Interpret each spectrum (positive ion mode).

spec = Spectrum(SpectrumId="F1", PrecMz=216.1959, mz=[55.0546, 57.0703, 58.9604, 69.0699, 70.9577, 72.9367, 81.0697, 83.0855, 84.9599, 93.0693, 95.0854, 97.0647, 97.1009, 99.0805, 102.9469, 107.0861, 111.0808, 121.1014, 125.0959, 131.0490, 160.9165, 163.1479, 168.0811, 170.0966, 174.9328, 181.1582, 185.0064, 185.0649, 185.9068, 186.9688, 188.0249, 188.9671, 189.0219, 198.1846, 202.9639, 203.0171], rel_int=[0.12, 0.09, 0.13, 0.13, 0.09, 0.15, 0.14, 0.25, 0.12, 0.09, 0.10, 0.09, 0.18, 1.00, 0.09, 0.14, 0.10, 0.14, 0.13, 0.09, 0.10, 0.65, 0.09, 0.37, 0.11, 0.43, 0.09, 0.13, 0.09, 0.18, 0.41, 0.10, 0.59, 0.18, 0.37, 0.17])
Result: Ion formula probably C12H26NO2+. This scan alone may not settle the call. (p = 0.83). It comes off at 11.1 min. Energy setting: 32.
Peak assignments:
m/z 55.0546 C4H7+
m/z 57.0703 C4H9+
m/z 69.0699 C5H9+
m/z 81.0697 C6H9+
m/z 83.0855 C6H11+
m/z 93.0693 C7H9+
m/z 95.0854 C7H11+
m/z 97.0647 C6H9O+
m/z 97.1009 C7H13+
m/z 99.0805 C6H11O+
m/z 107.0861 C8H11+
m/z 111.0808 C7H11O+
m/z 121.1014 C9H13+ (C3H13NO2 lost)
m/z 163.1479 C12H19+ (2 H2O + NH3 lost)
m/z 181.1582 C12H21O+ (H2O + NH3 lost)
m/z 198.1846 C12H24NO+ (H2O lost)

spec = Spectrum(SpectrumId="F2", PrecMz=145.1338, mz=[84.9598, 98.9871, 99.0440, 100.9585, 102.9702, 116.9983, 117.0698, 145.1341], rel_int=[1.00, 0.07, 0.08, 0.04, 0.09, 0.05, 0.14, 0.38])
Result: Ion formula probably C7H17N2O+. Some main peaks are unassigned, so the spectrum may be mixed. The spectrum may be mixed. It comes off at 11.4 min. Energy setting: 32.

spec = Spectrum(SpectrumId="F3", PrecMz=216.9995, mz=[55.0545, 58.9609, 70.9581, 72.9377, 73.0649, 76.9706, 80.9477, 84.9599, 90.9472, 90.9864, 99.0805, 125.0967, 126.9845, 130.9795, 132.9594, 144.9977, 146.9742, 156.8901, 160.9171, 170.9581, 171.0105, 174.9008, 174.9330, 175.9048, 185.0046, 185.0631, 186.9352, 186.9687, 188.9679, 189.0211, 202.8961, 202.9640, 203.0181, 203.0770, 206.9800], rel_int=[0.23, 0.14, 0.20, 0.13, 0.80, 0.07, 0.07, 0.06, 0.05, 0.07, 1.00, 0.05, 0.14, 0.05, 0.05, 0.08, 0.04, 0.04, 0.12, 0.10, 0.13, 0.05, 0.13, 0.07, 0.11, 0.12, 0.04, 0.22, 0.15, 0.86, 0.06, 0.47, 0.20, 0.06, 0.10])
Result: Likely inorganic or metal-containing ion. (p = 0.80) The spectrum may be mixed. It comes off at 11.4 min. Energy setting: 32.

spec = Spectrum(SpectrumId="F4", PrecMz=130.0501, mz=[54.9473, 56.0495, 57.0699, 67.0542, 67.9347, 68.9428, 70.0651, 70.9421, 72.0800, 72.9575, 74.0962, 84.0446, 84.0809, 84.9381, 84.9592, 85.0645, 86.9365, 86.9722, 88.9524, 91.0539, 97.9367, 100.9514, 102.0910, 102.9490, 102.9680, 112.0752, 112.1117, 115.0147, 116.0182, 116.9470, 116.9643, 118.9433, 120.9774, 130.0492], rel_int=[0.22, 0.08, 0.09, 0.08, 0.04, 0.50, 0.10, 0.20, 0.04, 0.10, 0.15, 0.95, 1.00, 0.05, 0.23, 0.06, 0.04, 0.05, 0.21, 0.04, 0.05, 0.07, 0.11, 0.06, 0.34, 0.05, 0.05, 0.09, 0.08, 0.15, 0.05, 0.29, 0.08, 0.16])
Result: Likely formula C5H7NO3 ([M+H]+, ion C5H8NO3+). Some main peaks are unassigned, so the spectrum may be mixed. The spectrum may be mixed. It comes off at 10.6 min. Energy setting: 32.

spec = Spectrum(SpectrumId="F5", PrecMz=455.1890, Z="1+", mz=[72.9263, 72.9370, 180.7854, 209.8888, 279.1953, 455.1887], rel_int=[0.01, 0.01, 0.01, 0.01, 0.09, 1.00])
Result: Formula candidates: C20H32NaO10+ (41% of fragment height). It comes off at 10.6 min. Energy setting: 32.

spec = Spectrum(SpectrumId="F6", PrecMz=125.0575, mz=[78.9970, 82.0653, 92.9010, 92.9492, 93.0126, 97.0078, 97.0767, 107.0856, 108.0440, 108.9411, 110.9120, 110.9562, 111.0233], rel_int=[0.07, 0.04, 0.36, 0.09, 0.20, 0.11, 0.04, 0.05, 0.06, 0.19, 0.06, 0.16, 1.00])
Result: Not annotated. The spectrum may be mixed. It comes off at 9.9 min. Energy setting: 32.

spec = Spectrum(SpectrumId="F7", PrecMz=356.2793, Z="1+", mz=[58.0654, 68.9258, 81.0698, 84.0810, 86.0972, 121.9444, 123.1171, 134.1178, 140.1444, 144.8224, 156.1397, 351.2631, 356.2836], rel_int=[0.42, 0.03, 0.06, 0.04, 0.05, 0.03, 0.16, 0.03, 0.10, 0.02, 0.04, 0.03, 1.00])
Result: Formula candidates: C20H38NO4+ (54% of fragment height). Assuming C20H38NO4+: fragments: 140.1444 C9H18N+, 134.1178 C6H16NO2+, 123.1171 C9H15+, 86.0972 C5H12N+, 84.0810 C5H10N+, 81.0698 C6H9+, 58.0654 C3H8N+. It comes off at 10.9 min. Energy setting: 32.

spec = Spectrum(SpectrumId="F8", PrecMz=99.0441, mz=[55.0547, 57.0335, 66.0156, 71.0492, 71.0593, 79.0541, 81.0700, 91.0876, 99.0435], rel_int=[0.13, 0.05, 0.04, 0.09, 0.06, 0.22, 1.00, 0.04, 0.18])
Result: Ion formula probably C5H7O2+. The call may need more than this one scan. The spectrum may be mixed. It comes off at 10.0 min. Energy setting: 32.

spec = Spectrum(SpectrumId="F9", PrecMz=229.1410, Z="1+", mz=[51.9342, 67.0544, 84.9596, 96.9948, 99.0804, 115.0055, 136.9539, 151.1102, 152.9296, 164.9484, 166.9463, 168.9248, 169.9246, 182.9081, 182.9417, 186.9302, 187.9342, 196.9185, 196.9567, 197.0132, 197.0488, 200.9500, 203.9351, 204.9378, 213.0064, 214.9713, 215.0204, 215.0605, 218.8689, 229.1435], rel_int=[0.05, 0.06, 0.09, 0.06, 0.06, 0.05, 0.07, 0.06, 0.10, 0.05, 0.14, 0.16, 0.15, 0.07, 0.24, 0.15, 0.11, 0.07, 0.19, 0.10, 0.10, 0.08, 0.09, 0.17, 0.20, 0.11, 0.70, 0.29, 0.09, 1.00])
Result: No annotation. The spectrum may be mixed. It comes off at 10.9 min. Energy setting: 32.

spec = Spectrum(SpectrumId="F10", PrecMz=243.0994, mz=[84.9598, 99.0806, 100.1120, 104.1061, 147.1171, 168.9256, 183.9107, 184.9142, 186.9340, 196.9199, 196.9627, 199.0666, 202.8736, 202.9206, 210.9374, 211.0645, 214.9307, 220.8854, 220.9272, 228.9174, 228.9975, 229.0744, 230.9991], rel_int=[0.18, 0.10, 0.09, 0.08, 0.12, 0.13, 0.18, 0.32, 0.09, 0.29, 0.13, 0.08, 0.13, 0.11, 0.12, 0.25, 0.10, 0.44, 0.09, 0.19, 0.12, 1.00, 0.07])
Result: Low-mass fragments fit 147.1171 C11H15+, 100.1120 C6H14N+, 99.0806 C6H11O+. It comes off at 11.4 min. Energy setting: 32.

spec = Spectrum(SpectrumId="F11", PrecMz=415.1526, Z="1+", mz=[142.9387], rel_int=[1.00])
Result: Ion formula probably C21H28KO6+. This ion alone may not settle the call. (p = 0.57). It comes off at 11.1 min. Energy setting: 32.
Peak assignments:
m/z 142.9387 C2KO5+

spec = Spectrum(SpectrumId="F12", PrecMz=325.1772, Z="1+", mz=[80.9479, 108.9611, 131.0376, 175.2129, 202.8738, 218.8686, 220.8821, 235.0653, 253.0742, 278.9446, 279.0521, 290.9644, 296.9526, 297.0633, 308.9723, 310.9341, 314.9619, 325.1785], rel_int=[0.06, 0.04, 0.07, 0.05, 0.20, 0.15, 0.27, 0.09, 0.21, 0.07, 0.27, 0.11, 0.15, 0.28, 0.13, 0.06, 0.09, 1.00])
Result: Composition C19H26NaO3+; not identified further. This ion alone may not settle the call. Some main peaks are unassigned, so the spectrum may be mixed. The spectrum may be mixed. It comes off at 11.2 min. Energy setting: 32.

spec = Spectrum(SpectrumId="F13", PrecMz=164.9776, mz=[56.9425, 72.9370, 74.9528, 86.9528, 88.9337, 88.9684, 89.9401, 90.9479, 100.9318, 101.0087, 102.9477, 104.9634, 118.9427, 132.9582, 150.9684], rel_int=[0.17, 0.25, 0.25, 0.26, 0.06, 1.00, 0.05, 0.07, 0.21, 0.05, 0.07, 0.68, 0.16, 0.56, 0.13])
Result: Likely inorganic or metal-containing ion. (p = 0.80) The spectrum may be mixed. It comes off at 11.1 min. Energy setting: 32.

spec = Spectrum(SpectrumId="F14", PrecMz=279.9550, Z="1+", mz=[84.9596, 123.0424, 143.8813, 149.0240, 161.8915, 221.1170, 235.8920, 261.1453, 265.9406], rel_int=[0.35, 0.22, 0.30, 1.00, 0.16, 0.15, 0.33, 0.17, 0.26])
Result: Likely inorganic or metal-containing ion. (p = 0.80). It comes off at 10.4 min. Energy setting: 32.

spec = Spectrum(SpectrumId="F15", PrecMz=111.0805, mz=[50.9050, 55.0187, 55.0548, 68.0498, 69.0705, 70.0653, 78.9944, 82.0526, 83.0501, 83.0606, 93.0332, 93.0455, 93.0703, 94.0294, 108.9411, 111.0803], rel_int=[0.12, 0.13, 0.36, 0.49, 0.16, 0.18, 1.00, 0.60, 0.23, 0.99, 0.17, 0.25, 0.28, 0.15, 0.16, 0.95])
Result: Low-mass fragments fit 93.0703 C7H9+, 83.0606 C4H7N2+, 70.0653 C4H8N+, 69.0705 C5H9+, 68.0498 C4H6N+, 55.0548 C4H7+. Commonly read as 70.0653 (proline immonium), though other structures fit. The spectrum may be mixed. It comes off at 10.0 min. Energy setting: 32.

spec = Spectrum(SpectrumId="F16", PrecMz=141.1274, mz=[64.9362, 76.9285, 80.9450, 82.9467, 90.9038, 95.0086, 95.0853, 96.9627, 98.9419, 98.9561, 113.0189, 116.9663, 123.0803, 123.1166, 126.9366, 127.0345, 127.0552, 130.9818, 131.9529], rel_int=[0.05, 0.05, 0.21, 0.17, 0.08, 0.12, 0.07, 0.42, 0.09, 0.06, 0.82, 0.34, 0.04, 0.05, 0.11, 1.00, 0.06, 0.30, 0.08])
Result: Ion formula probably C9H17O+. Some main peaks are unassigned, so the spectrum may be mixed. The spectrum may be mixed. It comes off at 10.2 min. Energy setting: 32.

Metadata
Species: Homo sapiens
Acquired on: Thermo Q Exactive HF-X Orbitrap
Run details: material: NIST SRM 1950 blood plasma; run type: standard; chromatography: Reversed phase; Acquity UPLC HSS T3 C18 (100 x 2.1mm, 1.8um)
Data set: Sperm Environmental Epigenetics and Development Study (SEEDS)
